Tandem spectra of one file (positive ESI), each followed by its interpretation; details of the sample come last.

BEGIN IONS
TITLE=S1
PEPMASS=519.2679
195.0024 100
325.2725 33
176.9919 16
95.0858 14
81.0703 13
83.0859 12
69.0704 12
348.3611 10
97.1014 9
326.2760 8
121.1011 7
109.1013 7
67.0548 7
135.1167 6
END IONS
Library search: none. No confident formula. Low-mass fragments fit 135.1167 C10H15+, 121.1011 C9H13+, 109.1013 C8H13+, 97.1014 C7H13+, 95.0858 C7H11+, 83.0859 C6H11+, 81.0703 C6H9+, 69.0704 C5H9+, 67.0548 C5H7+. RT 17.0 min.

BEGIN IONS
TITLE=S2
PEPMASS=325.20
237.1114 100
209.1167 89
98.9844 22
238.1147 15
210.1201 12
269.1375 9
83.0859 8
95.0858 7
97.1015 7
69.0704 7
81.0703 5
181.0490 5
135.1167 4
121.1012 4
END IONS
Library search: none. No confident formula. Low-mass fragments fit 97.1015 C7H13+, 95.0858 C7H11+, 83.0859 C6H11+, 81.0703 C6H9+, 69.0704 C5H9+. RT 17.0 min.

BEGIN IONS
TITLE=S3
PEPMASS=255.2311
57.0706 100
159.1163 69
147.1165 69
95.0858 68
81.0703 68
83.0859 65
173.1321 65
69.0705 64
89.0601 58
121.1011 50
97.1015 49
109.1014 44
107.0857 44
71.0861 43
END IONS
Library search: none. No confident formula. Low-mass fragments fit 109.1014 C8H13+, 97.1015 C7H13+, 95.0858 C7H11+, 89.0601 C4H9O2+, 83.0859 C6H11+, 81.0703 C6H9+, 71.0861 C5H11+, 69.0705 C5H9+. Commonly read as 89.0601 (polyethylene glycol unit), though other structures fit. RT 17.1 min.

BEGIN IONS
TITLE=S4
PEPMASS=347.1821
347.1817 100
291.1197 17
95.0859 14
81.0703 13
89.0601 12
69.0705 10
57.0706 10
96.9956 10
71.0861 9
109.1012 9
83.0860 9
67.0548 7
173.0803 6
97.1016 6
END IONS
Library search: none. No confident formula. Low-mass fragments fit 109.1012 C8H13+, 97.1016 C7H13+, 95.0859 C7H11+, 89.0601 C4H9O2+, 83.0860 C6H11+, 81.0703 C6H9+, 71.0861 C5H11+, 69.0705 C5H9+, 67.0548 C5H7+. Commonly read as 89.0601 (polyethylene glycol unit), though other structures fit. RT 17.1 min.

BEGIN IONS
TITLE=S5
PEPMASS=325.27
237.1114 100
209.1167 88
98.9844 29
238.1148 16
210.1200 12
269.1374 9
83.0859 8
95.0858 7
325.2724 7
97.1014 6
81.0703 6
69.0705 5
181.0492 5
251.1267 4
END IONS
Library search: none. No confident formula. Low-mass fragments fit 97.1014 C7H13+, 95.0858 C7H11+, 83.0859 C6H11+, 81.0703 C6H9+, 69.0705 C5H9+. RT 17.1 min.

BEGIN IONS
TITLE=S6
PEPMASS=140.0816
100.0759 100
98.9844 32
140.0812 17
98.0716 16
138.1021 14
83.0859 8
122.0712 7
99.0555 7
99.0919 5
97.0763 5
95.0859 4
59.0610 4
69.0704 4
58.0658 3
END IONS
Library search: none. No confident formula. Low-mass fragments fit 122.0712 C6H8N3+, 99.0555 C4H7N2O+, 98.0716 C4H8N3+, 97.0763 C5H9N2+, 83.0859 C6H11+. RT 17.2 min.

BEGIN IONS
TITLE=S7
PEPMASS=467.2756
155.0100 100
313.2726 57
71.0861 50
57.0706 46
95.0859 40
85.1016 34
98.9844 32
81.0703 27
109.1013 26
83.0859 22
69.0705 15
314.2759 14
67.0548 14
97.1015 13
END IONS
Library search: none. No confident formula. Low-mass fragments fit 109.1013 C8H13+, 97.1015 C7H13+, 95.0859 C7H11+, 85.1016 C6H13+, 83.0859 C6H11+, 81.0703 C6H9+, 71.0861 C5H11+, 69.0705 C5H9+, 67.0548 C5H7+. RT 17.2 min.

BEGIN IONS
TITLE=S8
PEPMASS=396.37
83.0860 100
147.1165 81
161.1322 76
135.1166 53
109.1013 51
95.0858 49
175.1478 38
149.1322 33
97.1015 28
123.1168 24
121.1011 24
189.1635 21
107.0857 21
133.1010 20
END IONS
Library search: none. No confident formula. Low-mass fragments fit 123.1168 C9H15+, 121.1011 C9H13+, 109.1013 C8H13+, 107.0857 C8H11+, 97.1015 C7H13+, 95.0858 C7H11+, 83.0860 C6H11+. RT 17.2 min.

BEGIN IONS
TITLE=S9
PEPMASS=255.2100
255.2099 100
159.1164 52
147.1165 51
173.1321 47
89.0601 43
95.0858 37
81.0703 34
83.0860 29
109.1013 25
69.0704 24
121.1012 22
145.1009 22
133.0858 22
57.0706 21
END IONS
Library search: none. No confident formula. Low-mass fragments fit 121.1012 C9H13+, 109.1013 C8H13+, 95.0858 C7H11+, 83.0860 C6H11+, 81.0703 C6H9+, 69.0704 C5H9+. RT 17.3 min.

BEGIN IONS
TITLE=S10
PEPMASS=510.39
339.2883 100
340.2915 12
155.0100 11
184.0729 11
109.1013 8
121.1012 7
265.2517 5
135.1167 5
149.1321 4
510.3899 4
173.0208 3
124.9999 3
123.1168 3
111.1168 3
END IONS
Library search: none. No confident formula. Low-mass fragments fit 135.1167 C10H15+, 121.1012 C9H13+, 109.1013 C8H13+. RT 17.3 min.

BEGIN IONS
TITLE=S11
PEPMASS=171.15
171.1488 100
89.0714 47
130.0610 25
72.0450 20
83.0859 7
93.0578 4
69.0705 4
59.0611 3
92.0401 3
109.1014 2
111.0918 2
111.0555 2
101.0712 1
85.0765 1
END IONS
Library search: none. No confident formula. Low-mass fragments fit 89.0714 C3H9N2O+, 83.0859 C6H11+, 72.0450 C3H6NO+, 69.0705 C5H9+. RT 17.3 min.

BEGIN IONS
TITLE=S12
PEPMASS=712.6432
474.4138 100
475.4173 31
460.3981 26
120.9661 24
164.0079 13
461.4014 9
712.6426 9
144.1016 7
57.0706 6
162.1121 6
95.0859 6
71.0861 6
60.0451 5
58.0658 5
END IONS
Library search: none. No confident formula. Low-mass fragments fit 95.0859 C7H11+, 71.0861 C5H11+, 60.0451 C2H6NO+, 58.0658 C3H8N+. RT 17.3 min.

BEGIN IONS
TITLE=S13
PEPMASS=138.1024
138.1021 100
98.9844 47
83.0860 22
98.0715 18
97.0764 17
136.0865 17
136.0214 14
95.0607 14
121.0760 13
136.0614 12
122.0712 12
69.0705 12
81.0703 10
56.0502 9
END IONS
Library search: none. No confident formula. Low-mass fragments fit 122.0712 C6H8N3+, 121.0760 C7H9N2+, 98.0715 C4H8N3+, 97.0764 C5H9N2+, 95.0607 C5H7N2+, 83.0860 C6H11+, 81.0703 C6H9+, 69.0705 C5H9+. RT 17.3 min.

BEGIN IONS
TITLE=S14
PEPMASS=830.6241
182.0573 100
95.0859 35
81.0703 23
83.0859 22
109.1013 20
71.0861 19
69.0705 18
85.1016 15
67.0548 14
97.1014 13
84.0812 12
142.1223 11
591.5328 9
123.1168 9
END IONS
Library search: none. No confident formula. Low-mass fragments fit 123.1168 C9H15+, 109.1013 C8H13+, 97.1014 C7H13+, 95.0859 C7H11+, 85.1016 C6H13+, 84.0812 C5H10N+, 83.0859 C6H11+, 81.0703 C6H9+, 71.0861 C5H11+, 69.0705 C5H9+, 67.0548 C5H7+. RT 17.4 min.

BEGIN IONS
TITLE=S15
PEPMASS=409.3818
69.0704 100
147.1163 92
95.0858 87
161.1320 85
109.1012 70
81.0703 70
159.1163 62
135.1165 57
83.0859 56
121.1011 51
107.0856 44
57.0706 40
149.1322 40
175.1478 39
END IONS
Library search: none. No confident formula. Low-mass fragments fit 121.1011 C9H13+, 109.1012 C8H13+, 107.0856 C8H11+, 95.0858 C7H11+, 83.0859 C6H11+, 81.0703 C6H9+, 69.0704 C5H9+, 57.0706 C4H9+. RT 17.4 min.

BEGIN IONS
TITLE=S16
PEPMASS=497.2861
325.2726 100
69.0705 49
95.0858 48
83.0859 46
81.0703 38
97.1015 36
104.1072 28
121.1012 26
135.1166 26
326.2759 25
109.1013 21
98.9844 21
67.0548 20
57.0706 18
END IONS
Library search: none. No confident formula. Low-mass fragments fit 121.1012 C9H13+, 109.1013 C8H13+, 104.1072 C5H14NO+, 97.1015 C7H13+, 95.0858 C7H11+, 83.0859 C6H11+, 81.0703 C6H9+, 69.0705 C5H9+, 67.0548 C5H7+. Commonly read as 104.1072 (choline), though other structures fit. RT 17.5 min.

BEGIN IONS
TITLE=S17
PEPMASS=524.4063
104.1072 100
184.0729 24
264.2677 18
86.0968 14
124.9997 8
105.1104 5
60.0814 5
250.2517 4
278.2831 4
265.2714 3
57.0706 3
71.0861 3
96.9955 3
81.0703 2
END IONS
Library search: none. No confident formula. Low-mass fragments fit 104.1072 C5H14NO+, 86.0968 C5H12N+. Commonly read as 104.1072 (choline), though other structures fit. RT 17.5 min.

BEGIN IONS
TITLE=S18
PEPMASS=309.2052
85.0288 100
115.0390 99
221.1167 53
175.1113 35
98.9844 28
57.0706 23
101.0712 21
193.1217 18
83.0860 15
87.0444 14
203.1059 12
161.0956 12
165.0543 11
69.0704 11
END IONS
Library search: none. No confident formula. Low-mass fragments fit 115.0390 C5H7O3+, 101.0712 C4H9N2O+, 87.0444 C4H7O2+, 85.0288 C4H5O2+, 83.0860 C6H11+, 69.0704 C5H9+, 57.0706 C4H9+. RT 17.5 min.

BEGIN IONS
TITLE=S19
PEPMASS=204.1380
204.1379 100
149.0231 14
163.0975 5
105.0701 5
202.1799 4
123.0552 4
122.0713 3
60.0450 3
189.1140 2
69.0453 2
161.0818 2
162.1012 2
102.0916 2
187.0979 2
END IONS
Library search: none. No confident formula. Low-mass fragments fit 105.0701 C8H9+, 102.0916 C5H12NO+, 60.0450 C2H6NO+. RT 17.6 min.

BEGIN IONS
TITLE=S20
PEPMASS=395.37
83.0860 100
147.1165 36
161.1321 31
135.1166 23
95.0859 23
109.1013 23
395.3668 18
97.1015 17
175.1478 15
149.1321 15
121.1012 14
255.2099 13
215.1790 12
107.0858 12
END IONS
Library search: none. No confident formula. Low-mass fragments fit 121.1012 C9H13+, 109.1013 C8H13+, 107.0858 C8H11+, 97.1015 C7H13+, 95.0859 C7H11+, 83.0860 C6H11+. RT 17.6 min.

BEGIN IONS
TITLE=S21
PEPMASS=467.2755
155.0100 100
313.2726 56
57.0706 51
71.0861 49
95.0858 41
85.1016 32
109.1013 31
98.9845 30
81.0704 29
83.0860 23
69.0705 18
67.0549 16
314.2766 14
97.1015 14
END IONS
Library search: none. No confident formula. Low-mass fragments fit 109.1013 C8H13+, 97.1015 C7H13+, 95.0858 C7H11+, 85.1016 C6H13+, 83.0860 C6H11+, 81.0704 C6H9+, 71.0861 C5H11+, 69.0705 C5H9+, 67.0549 C5H7+. RT 17.6 min.

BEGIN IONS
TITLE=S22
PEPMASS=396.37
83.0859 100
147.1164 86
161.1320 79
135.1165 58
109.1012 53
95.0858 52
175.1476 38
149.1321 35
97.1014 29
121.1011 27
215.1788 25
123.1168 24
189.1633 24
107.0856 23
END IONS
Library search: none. No confident formula. Low-mass fragments fit 123.1168 C9H15+, 121.1011 C9H13+, 109.1012 C8H13+, 107.0856 C8H11+, 97.1014 C7H13+, 95.0858 C7H11+, 83.0859 C6H11+. RT 17.7 min.

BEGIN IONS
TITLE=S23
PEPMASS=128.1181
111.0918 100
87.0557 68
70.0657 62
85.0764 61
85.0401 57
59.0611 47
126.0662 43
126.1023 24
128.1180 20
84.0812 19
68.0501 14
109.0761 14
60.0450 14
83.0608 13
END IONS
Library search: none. No confident formula. Low-mass fragments fit 111.0918 C6H11N2+, 85.0764 C4H9N2+, 84.0812 C5H10N+, 83.0608 C4H7N2+, 70.0657 C4H8N+, 68.0501 C4H6N+, 59.0611 C2H7N2+. Commonly read as 84.0812 (lysine or pipecolate immonium), 70.0657 (proline immonium), though other structures fit. RT 17.7 min.

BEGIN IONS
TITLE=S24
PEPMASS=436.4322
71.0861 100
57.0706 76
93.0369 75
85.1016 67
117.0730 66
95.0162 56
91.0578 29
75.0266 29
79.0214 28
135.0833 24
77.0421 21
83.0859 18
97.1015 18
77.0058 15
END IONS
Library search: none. No confident formula. Low-mass fragments fit 97.1015 C7H13+, 85.1016 C6H13+, 83.0859 C6H11+, 71.0861 C5H11+. RT 17.7 min.

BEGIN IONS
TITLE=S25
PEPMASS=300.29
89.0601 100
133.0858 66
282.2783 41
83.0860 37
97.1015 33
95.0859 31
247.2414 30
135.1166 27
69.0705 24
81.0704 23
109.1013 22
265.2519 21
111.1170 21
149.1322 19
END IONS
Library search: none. No confident formula. Low-mass fragments fit 111.1170 C8H15+, 97.1015 C7H13+, 95.0859 C7H11+, 89.0601 C4H9O2+, 83.0860 C6H11+, 81.0704 C6H9+, 69.0705 C5H9+. Commonly read as 89.0601 (polyethylene glycol unit), though other structures fit. RT 17.7 min.

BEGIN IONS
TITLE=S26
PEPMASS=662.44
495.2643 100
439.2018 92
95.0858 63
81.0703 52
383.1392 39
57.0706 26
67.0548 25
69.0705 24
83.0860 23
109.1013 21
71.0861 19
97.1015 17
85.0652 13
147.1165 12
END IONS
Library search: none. No confident formula. Low-mass fragments fit 109.1013 C8H13+, 97.1015 C7H13+, 95.0858 C7H11+, 85.0652 C5H9O+, 83.0860 C6H11+, 81.0703 C6H9+, 71.0861 C5H11+, 69.0705 C5H9+, 67.0548 C5H7+. RT 17.7 min.

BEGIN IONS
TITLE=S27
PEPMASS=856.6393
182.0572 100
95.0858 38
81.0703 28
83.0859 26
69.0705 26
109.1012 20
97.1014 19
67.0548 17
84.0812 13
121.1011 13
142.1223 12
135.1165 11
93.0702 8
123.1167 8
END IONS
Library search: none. No confident formula. Low-mass fragments fit 123.1167 C9H15+, 121.1011 C9H13+, 109.1012 C8H13+, 97.1014 C7H13+, 95.0858 C7H11+, 93.0702 C7H9+, 84.0812 C5H10N+, 83.0859 C6H11+, 81.0703 C6H9+, 69.0705 C5H9+, 67.0548 C5H7+. RT 17.8 min.

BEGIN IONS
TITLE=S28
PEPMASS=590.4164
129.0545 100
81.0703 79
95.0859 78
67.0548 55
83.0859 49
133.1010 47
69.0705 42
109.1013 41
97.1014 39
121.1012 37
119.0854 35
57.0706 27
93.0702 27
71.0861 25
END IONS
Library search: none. No confident formula. Low-mass fragments fit 129.0545 C6H9O3+, 121.1012 C9H13+, 119.0854 C9H11+, 109.1013 C8H13+, 97.1014 C7H13+, 95.0859 C7H11+, 93.0702 C7H9+, 83.0859 C6H11+, 81.0703 C6H9+, 71.0861 C5H11+, 69.0705 C5H9+, 67.0548 C5H7+. RT 17.8 min.

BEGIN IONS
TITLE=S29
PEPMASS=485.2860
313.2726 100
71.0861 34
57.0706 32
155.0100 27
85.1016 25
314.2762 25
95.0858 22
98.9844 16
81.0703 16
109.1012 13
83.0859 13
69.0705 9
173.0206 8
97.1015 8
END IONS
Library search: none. No confident formula. Low-mass fragments fit 109.1012 C8H13+, 97.1015 C7H13+, 95.0858 C7H11+, 85.1016 C6H13+, 83.0859 C6H11+, 81.0703 C6H9+, 71.0861 C5H11+, 69.0705 C5H9+. RT 17.8 min.

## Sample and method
Source: Nostoc punctiforme
Mass spectrometer: Q Exactive
Preparation in this study: Colonies and surrounding agar extracted; analysed by UPLC-MS on a Q Exactive.
Strain: ATCC 29133 (PCC 73102)
Genotype: pks2 knockout
Extract: colony and surrounding agar
Medium: BG11 agar (with nitrogen)
Dataset: Nostoc punctiforme ATCC 29133
